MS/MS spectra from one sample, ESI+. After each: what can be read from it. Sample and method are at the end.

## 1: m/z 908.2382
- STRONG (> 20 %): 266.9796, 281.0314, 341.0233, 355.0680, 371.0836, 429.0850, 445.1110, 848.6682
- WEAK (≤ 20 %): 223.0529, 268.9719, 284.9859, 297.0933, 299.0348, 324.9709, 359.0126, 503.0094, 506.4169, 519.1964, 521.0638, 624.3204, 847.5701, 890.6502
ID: Reads as siloxane background ion. A better scan would help confirm this. Confidence 0.93. RT = 1271 s

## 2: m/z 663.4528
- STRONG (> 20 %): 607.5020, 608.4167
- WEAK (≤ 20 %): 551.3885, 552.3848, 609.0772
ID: Composition C42H64O4P+; not identified further. A better scan would help confirm this. RT = 1279 s

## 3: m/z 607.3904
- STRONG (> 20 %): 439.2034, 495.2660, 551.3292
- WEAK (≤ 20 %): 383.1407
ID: Likely formula C38H55O4P ([M+H]+, ion C38H56O4P+). Confidence 0.88. RT = 1282 s.
Annotated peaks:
439.2034: C26H32O4P+
495.2660: C30H40O4P+
551.3292: C34H48O4P+ (loss of C4H8)
Ranked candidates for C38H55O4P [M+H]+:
CC(C)(C)c1ccc(OP(=O)(Oc2ccc(C(C)(C)C)cc2C(C)(C)C)Oc2ccc(C(C)(C)C)cc2C(C)(C)C)cc1 (in silico) 0.16
(2-tert-butylphenyl) bis(2,4-ditert-butylphenyl) phosphate, CC(C)(C)c1ccc(OP(=O)(Oc2ccccc2C(C)(C)C)Oc2ccc(C(C)(C)C)cc2C(C)(C)C)c(C(C)(C)C)c1 0.04
not listed 0.80

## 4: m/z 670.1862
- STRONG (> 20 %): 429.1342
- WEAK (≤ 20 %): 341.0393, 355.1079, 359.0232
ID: Reads as siloxane background ion. A better scan would help confirm this. Confidence 0.93. RT = 1284 s

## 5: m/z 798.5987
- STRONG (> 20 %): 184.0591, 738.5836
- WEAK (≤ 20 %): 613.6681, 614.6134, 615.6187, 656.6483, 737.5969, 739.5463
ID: Best ion formula, uncertain: C45H85NO8P+. A better scan would help confirm this. RT = 1285 s

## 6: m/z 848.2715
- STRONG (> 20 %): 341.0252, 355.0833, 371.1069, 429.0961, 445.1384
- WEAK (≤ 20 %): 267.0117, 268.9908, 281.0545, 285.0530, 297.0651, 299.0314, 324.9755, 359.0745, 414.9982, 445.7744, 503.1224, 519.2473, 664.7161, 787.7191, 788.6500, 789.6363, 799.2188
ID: Reads as siloxane background ion. A better scan would help confirm this. Confidence 0.93. RT = 1287 s

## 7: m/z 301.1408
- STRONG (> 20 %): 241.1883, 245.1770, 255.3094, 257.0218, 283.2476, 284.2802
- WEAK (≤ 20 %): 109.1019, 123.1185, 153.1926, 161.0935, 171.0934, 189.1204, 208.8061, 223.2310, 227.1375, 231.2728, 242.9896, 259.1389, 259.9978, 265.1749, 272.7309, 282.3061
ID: Composition C16H22NaO4+; not identified further. Another ion of the same compound would help confirm this. Much of the strong signal is not assigned to this ion. RT = 1293 s

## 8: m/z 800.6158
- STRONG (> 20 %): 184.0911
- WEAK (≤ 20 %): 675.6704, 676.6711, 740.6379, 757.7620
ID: Best ion formula, uncertain: C45H87NO8P+. A better scan would help confirm this. Much of the strong signal is not assigned to this ion. RT = 1295 s

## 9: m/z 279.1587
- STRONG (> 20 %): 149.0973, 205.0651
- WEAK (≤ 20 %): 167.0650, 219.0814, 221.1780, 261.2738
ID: Best ion formula, uncertain: C16H23O4+. A better scan would help confirm this. Much of the strong signal is not assigned to this ion. RT = 1301 s

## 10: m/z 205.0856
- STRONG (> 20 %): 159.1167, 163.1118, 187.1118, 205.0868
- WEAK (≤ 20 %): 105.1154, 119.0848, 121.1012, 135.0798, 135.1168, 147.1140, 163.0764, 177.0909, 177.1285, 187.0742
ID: Best ion formula, uncertain: C12H13O3+. A better scan would help confirm this. RT = 1307 s

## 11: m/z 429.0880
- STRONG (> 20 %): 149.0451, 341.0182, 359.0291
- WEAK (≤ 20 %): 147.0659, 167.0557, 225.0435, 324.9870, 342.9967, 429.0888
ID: Reads as siloxane background ion. Confidence 0.95. RT = 1312 s

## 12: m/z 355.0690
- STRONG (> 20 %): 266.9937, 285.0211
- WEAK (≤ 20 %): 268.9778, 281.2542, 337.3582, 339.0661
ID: Reads as siloxane background ion. A better scan would help confirm this. Confidence 0.93. RT = 1315 s

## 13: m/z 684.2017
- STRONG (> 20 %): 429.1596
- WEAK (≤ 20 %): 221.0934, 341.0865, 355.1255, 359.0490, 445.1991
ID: Reads as siloxane background ion. A better scan would help confirm this. Confidence 0.93. RT = 1319 s

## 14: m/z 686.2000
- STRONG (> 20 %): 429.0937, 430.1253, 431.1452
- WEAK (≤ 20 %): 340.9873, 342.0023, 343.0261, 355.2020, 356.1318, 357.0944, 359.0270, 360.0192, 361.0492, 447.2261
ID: Reads as siloxane background ion. A better scan would help confirm this. Confidence 0.93. RT = 1319 s

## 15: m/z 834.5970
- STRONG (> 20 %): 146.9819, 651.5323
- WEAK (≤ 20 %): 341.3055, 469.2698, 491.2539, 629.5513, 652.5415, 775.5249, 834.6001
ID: Best ion formula, uncertain: C46H86NNaO8P+. Confidence 0.59. RT = 1322 s.
Annotated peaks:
146.9819: C2H5NaO4P+
341.3055: C21H41O3+
491.2539: C25H41NaO6P+
629.5513: C41H73O4+
775.5249: C43H77NaO8P+ (loss of C3H9N)
834.6001: C46H86NNaO8P+ precursor

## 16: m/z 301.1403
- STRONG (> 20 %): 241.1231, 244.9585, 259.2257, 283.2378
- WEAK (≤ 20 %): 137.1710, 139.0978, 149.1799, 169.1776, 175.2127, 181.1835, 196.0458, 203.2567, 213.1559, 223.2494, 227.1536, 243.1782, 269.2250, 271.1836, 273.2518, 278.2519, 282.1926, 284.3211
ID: Composition C16H22NaO4+; not identified further. Another ion of the same compound would help confirm this. Much of the strong signal is not assigned to this ion. RT = 1325 s

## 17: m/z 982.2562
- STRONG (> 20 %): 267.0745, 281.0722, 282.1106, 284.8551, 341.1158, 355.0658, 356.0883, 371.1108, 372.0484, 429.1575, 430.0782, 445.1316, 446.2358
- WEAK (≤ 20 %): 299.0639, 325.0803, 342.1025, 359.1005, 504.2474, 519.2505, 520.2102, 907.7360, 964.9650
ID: Reads as siloxane background ion. A better scan would help confirm this. Confidence 0.93. RT = 1328 s

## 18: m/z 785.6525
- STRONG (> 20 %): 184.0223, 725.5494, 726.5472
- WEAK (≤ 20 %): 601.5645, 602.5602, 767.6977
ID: Composition C45H90N2O6P+; not identified further. A better scan would help confirm this. Much of the strong signal is not assigned to this ion. RT = 1329 s

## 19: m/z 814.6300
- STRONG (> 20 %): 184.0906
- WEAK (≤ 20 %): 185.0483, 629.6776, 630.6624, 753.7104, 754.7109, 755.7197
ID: Composition C46H89NO8P+; not identified further. A better scan would help confirm this. Much of the strong signal is not assigned to this ion. RT = 1333 s

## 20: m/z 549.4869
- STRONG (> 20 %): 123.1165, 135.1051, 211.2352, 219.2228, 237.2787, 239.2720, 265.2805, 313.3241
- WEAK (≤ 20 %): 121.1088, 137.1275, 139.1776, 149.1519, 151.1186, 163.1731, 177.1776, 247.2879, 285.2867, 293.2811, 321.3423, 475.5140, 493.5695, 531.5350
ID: Best ion formula, uncertain: C35H65O4+. A better scan would help confirm this. Much of the strong signal is not assigned to this ion. RT = 1335 s

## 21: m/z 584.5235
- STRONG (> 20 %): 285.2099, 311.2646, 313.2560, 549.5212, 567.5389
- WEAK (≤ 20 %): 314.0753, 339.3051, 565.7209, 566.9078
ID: Best ion formula, uncertain: C35H70NO5+. Much of the strong signal is not assigned to this ion. RT = 1337 s

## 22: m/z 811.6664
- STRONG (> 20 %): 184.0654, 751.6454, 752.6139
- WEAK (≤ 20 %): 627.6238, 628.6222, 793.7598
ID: Best ion formula, uncertain: C47H92N2O6P+. RT = 1341 s

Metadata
Organism or sample type: Homo sapiens
Instrument: LTQ Orbitrap Velos
Study design: Human hepatocarcinoma cells (Huh7) were infected with Ebola virus or mock-treated and sampled over a 0-72 h time course for lipidomics. The design compares infected cells with time-matched mock controls.
Preparation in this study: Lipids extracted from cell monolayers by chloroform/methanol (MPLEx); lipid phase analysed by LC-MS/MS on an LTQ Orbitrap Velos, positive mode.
Sample: material: hepatocarcinoma cell line cells; method: lipidomics LC-MS/MS positive mode, LTQ Orbitrap Velos; time: 24 h; extract: chloroform/methanol lipid phase (MPLEx); treatment: mock infection (no virus)
Project: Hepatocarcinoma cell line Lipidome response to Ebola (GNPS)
